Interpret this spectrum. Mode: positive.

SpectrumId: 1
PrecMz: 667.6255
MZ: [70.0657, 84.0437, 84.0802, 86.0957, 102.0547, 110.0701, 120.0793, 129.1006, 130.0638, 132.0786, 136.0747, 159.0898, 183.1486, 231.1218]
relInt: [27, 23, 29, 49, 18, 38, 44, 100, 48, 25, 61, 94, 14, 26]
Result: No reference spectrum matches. Tentative formulas, best first: C41H83N2O4+ (88% of fragment height). By mass alone: 130.0638 C9H8N+, 102.0547 C4H8NO2+, 86.0957 C5H12N+, 84.0802 C5H10N+, 84.0437 C4H6NO+, 70.0657 C4H8N+. Often a marker: 130.0638 (indole methylene), 86.0957 (leucine or isoleucine immonium), 84.0802 (lysine or pipecolate immonium); isomers are possible. Observed at 5.0 min.

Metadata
Source: Rattus sp.
Instrument: maXis
Preparation in this study: C18 reversed-phase UHPLC with Bruker maXis Impact, positive polarity LC-MS/MS.
Sample: material: pelvic floor muscle; extract: dilution 1X
Project: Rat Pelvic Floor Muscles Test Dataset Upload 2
Tags: rat, pelvic floor muscles, pregnancy
